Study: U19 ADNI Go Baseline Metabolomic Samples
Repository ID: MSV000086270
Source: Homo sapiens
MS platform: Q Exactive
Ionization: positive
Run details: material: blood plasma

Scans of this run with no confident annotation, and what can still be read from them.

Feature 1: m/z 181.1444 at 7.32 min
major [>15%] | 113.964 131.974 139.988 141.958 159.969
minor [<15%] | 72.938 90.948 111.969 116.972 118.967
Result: Ion formula probably C9H17N4+. This spectrum alone may not be enough to confirm it. Some main peaks are unassigned, so the spectrum may be mixed.

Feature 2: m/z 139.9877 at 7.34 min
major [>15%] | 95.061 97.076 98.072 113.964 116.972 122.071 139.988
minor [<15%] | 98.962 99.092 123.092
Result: Reads as inorganic or metal-containing ion. A better scan would help confirm this. Estimated probability 0.78.

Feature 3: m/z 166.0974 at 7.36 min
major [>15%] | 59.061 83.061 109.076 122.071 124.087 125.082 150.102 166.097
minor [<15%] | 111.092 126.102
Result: C8H12N3O+; most likely C8H11N3O as [M+H]+. No structure assigned. A better scan would help confirm this. Estimated probability 0.84.
Peak assignments: m/z 166.097 C8H12N3O+ (precursor); m/z 124.087 C6H10N3+ (C2H2O lost); m/z 122.071 C6H8N3+ (C2H4O lost); m/z 111.092 C6H11N2+ (C2HNO lost); m/z 109.076 C6H9N2+ (C2H3NO lost); m/z 83.061 C4H7N2+ (C4H5NO lost); m/z 59.061 C2H7N2+
Possible structures for C8H11N3O [M+H]+ (probability): N-(2,5-dimethylpyrimidin-4-yl)acetamide, CC(=O)Nc1nc(C)ncc1C (in silico) 0.08; CC(=O)Nc1cnc(C)nc1C (in silico) 0.04; CC(=O)Nc1nc(C)cnc1C (in silico) 0.03; not listed 0.85

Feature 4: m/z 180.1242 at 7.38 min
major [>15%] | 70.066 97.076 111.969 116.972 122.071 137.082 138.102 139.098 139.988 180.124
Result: Ion formula probably C8H14N5+.

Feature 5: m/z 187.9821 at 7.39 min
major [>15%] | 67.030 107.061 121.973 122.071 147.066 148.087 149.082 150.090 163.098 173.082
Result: Reads as inorganic or metal-containing ion. A better scan would help confirm this. Estimated probability 0.78.

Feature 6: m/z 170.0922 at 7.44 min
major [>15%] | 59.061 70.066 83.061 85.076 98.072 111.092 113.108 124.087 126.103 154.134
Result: C7H12N3O2+; most likely C7H11N3O2 as [M+H]+. No structure assigned. Estimated probability 0.78.
Peak assignments: m/z 126.103 C6H12N3+ (CO2 lost); m/z 124.087 C6H10N3+ (CH2O2 lost); m/z 111.092 C6H11N2+ (CHNO2 lost); m/z 98.072 C4H8N3+ (C3H4O2 lost); m/z 85.076 C4H9N2+ (C3H3NO2 lost); m/z 83.061 C4H7N2+ (C3H5NO2 lost); m/z 70.066 C4H8N+; m/z 59.061 C2H7N2+
Possible structures (probability): 1-Methyl-L-histidine, Cn1cnc(CC(N)C(=O)O)c1 as [M+H]+ 0.06; 3-methylhistidine, C[n+]1c[nH]cc1CC(N)C(=O)O as [M+H]+ 0.06; 2-(1H-imidazol-5-ylmethylamino)propanoic acid, CC(NCc1cnc[nH]1)C(=O)O as [M+H]+ 0.04; not listed 0.84

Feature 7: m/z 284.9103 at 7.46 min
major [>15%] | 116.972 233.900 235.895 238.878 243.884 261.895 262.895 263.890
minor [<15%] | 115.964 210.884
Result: Reads as inorganic or metal-containing ion. Estimated probability 0.80.

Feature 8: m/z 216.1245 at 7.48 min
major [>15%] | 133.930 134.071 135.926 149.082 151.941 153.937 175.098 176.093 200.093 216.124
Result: Ion formula probably C11H14N5+. A better scan would help confirm this. Estimated probability 0.77.
Peak assignments: m/z 216.124 C11H14N5+ (precursor); m/z 200.093 C10H10N5+ (CH4 lost); m/z 176.093 C8H10N5+ (C3H4 lost); m/z 175.098 C9H11N4+ (C2H3N lost); m/z 149.082 C7H9N4+ (C4H5N lost); m/z 134.071 C7H8N3+ (C4H6N2 lost)

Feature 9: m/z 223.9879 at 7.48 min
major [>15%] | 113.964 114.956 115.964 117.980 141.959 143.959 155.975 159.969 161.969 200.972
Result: Reads as inorganic or metal-containing ion. Estimated probability 0.80.

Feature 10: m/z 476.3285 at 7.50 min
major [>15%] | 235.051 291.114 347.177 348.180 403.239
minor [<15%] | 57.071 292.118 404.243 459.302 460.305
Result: [M+NH4]+ of C28H43O3P; best candidate, uncertain: bis(2,4-ditert-butylphenyl) hydrogen phosphite, CC(C)(C)c1ccc(OP(O)Oc2ccc(C(C)(C)C)cc2C(C)(C)C)c(C(C)(C)C)c1. Likely class: Benzene and substituted derivatives. Estimated probability 0.59.
Peak assignments: m/z 459.302 C28H44O3P+ (NH3 lost); m/z 403.239 C24H36O3P+ (C4H11N lost); m/z 347.177 C20H28O3P+; m/z 291.114 C16H20O3P+; m/z 235.051 C12H12O3P+; m/z 57.071 C4H9+
Possible structures for C28H43O3P [M+NH4]+ (probability): bis(2,4-ditert-butylphenyl) hydrogen phosphite, CC(C)(C)c1ccc(OP(O)Oc2ccc(C(C)(C)C)cc2C(C)(C)C)c(C(C)(C)C)c1 0.59; not listed 0.41

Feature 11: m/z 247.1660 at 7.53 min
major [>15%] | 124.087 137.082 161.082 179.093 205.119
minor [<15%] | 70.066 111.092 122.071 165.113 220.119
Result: Ion formula probably C12H19N6+. This ion alone may not settle the call. Estimated probability 0.86.
Peak assignments: m/z 205.119 C9H13N6+ (C3H6 lost); m/z 165.113 C8H13N4+ (C4H6N2 lost); m/z 161.082 C8H9N4+ (C4H10N2 lost); m/z 137.082 C6H9N4+; m/z 124.087 C6H10N3+; m/z 122.071 C6H8N3+; m/z 111.092 C6H11N2+; m/z 70.066 C4H8N+

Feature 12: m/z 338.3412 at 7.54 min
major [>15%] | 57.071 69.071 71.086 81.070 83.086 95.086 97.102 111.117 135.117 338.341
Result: C22H44NO+; most likely C22H43NO as [M+H]+. No structure assigned. Estimated probability 0.94.
Peak assignments: m/z 338.341 C22H44NO+ (precursor); m/z 135.117 C10H15+; m/z 111.117 C8H15+; m/z 97.102 C7H13+; m/z 95.086 C7H11+; m/z 83.086 C6H11+; m/z 81.070 C6H9+; m/z 71.086 C5H11+; m/z 69.071 C5H9+; m/z 57.071 C4H9+

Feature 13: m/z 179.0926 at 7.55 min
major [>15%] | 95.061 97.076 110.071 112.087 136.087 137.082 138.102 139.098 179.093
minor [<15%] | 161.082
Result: C8H11N4O+; most likely C8H10N4O as [M+H]+. No structure assigned. Estimated probability 0.83.
Peak assignments: m/z 179.093 C8H11N4O+ (precursor); m/z 161.082 C8H9N4+ (H2O lost); m/z 137.082 C6H9N4+ (C2H2O lost); m/z 136.087 C7H10N3+ (HNCO lost); m/z 112.087 C5H10N3+ (C3HNO lost); m/z 110.071 C5H8N3+ (C3H3NO lost); m/z 97.076 C5H9N2+ (C3H2N2O lost); m/z 95.061 C5H7N2+ (C3H4N2O lost)

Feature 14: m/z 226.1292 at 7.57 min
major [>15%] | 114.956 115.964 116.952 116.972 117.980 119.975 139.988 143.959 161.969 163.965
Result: Ion formula probably C9H16N5O2+. This ion alone may not settle the call. Some main peaks are unassigned, so the spectrum may be mixed.

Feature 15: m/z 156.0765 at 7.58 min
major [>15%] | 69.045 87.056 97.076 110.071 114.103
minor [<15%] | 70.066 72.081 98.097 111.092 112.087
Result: [M+H]+ of C6H9N3O2; best candidate, uncertain: histidine, NC(Cc1c[nH]cn1)C(=O)O. Estimated probability 0.63.
Peak assignments: m/z 112.087 C5H10N3+ (CO2 lost); m/z 110.071 C5H8N3+ (CH2O2 lost); m/z 97.076 C5H9N2+ (CHNO2 lost); m/z 87.056 C3H7N2O+ (C3H3NO lost); m/z 72.081 C4H10N+ (C2N2O2 lost); m/z 70.066 C4H8N+ (C2H2N2O2 lost); m/z 69.045 C3H5N2+ (C3H5NO2 lost)
Possible structures for C6H9N3O2 [M+H]+ (probability): histidine, NC(Cc1c[nH]cn1)C(=O)O 0.63; not listed 0.37

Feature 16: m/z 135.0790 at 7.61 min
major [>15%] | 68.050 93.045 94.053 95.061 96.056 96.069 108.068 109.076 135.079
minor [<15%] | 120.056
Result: Precursor loses HCN to 108.068. Low-mass fragments fit 120.056 C6H6N3+, 96.056 C4H6N3+, 95.061 C5H7N2+, 93.045 C5H5N2+, 68.050 C4H6N+.

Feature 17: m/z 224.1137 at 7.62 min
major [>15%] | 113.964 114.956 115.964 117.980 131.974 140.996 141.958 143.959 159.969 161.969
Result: No annotation.

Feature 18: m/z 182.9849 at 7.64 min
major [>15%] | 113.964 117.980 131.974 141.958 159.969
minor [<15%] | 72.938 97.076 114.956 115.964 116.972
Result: Reads as inorganic or metal-containing ion. Estimated probability 0.80.

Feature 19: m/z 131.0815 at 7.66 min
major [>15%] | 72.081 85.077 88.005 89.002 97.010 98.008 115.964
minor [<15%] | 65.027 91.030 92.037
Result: C5H11N2O2+; most likely C5H10N2O2 as [M+H]+. No structure assigned.

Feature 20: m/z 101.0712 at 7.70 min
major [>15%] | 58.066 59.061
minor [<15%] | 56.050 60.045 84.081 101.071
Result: C4H9N2O+; most likely C4H8N2O as [M+H]+. No structure assigned. Estimated probability 0.82.
Peak assignments: m/z 101.071 C4H9N2O+ (precursor); m/z 60.045 C2H6NO+ (C2H3N lost); m/z 59.061 C2H7N2+ (C2H2O lost); m/z 58.066 C3H8N+ (HNCO lost); m/z 56.050 C3H6N+ (CH3NO lost)

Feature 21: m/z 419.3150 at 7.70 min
major [>15%] | 57.071 71.086 85.102 149.023
minor [<15%] | 150.027
Result: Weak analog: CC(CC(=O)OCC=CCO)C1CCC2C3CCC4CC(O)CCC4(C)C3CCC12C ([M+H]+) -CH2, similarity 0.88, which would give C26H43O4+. Ranked ion formulas (unconfirmed): C26H43O4+ 0.87. If right, neutral C26H42O4, [M+H]+. Assuming C26H43O4+: assigned ions: 149.023 C8H5O3+, 85.102 C6H13+, 71.086 C5H11+, 57.071 C4H9+.

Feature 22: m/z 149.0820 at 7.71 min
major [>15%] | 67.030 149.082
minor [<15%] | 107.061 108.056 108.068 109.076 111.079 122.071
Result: C7H9N4+; most likely C7H8N4 as [M+H]+. No structure assigned. Estimated probability 0.80.
Peak assignments: m/z 149.082 C7H9N4+ (precursor); m/z 122.071 C6H8N3+ (HCN lost); m/z 109.076 C6H9N2+ (CN2 lost); m/z 108.056 C5H6N3+ (C2H3N lost); m/z 107.061 C6H7N2+ (CH2N2 lost); m/z 67.030 C3H3N2+ (C4H6N2 lost)
Possible structures for C7H8N4 [M+H]+ (probability): (2,6-dimethylpyrimidin-4-yl)cyanamide, Cc1cc(NC#N)nc(C)n1 0.23; (4,6-Dimethylpyrimidin-2-yl)cyanamide, Cc1cc(C)nc(NC#N)n1 0.14; 5,7-dimethyl-[1,2,4]triazolo[1,5-a]pyrimidine, Cc1cc(C)n2ncnc2n1 0.10; not listed 0.53

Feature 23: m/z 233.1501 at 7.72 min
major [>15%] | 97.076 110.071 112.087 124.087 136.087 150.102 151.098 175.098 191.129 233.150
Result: The ion is C11H17N6+. A better scan would help confirm this. Estimated probability 0.91.
Peak assignments: m/z 233.150 C11H17N6+ (precursor); m/z 191.129 C10H15N4+ (CH2N2 lost); m/z 175.098 C9H11N4+ (C2H6N2 lost); m/z 151.098 C7H11N4+ (C4H6N2 lost); m/z 150.102 C8H12N3+ (C3H5N3 lost); m/z 136.087 C7H10N3+ (C4H7N3 lost); m/z 124.087 C6H10N3+; m/z 112.087 C5H10N3+; m/z 110.071 C5H8N3+; m/z 97.076 C5H9N2+

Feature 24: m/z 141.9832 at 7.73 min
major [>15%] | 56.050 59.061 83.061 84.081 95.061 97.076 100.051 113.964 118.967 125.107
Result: No annotation.

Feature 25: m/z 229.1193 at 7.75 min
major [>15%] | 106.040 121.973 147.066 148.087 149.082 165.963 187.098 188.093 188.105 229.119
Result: Ion formula probably C11H13N6+. This spectrum alone may not be enough to confirm it. Estimated probability 0.68.
Peak assignments: m/z 229.119 C11H13N6+ (precursor); m/z 188.105 C10H12N4+•; m/z 188.093 C9H10N5+ (C2H3N lost); m/z 187.098 C10H11N4+ (CH2N2 lost); m/z 149.082 C7H9N4+ (C4H4N2 lost); m/z 148.087 C8H10N3+ (C3H3N3 lost); m/z 147.066 C7H7N4+ (C4H6N2 lost); m/z 106.040 C5H4N3+

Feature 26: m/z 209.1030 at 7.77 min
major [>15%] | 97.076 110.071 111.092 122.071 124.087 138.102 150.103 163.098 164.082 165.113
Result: Ion formula probably C9H13N4O2+. Estimated probability 0.88.
Peak assignments: m/z 165.113 C8H13N4+ (CO2 lost); m/z 164.082 C8H10N3O+ (CH3NO lost); m/z 163.098 C8H11N4+ (CH2O2 lost); m/z 150.103 C8H12N3+ (CHNO2 lost); m/z 138.102 C7H12N3+ (C2HNO2 lost); m/z 124.087 C6H10N3+ (C3H3NO2 lost); m/z 122.071 C6H8N3+ (C3H5NO2 lost); m/z 111.092 C6H11N2+ (C3H2N2O2 lost); m/z 110.071 C5H8N3+ (C4H5NO2 lost); m/z 97.076 C5H9N2+

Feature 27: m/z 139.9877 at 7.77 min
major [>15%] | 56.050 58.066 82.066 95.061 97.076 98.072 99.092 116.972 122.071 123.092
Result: No annotation.

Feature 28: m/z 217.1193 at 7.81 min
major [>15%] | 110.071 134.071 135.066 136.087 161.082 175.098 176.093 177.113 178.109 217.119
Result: The ion is C10H13N6+. A better scan would help confirm this. Estimated probability 0.94.
Peak assignments: m/z 217.119 C10H13N6+ (precursor); m/z 178.109 C8H12N5+ (C2HN lost); m/z 176.093 C8H10N5+ (C2H3N lost); m/z 175.098 C9H11N4+ (CH2N2 lost); m/z 161.082 C8H9N4+ (C2H4N2 lost); m/z 136.087 C7H10N3+ (C3H3N3 lost); m/z 135.066 C6H7N4+ (C4H6N2 lost); m/z 134.071 C7H8N3+ (C3H5N3 lost); m/z 110.071 C5H8N3+

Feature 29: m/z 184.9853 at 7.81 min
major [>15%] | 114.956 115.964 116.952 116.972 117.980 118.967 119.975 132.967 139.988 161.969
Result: Reads as inorganic or metal-containing ion. Estimated probability 0.80.

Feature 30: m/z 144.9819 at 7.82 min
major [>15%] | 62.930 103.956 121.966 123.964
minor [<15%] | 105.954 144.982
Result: Reads as inorganic or metal-containing ion. Estimated probability 0.80.
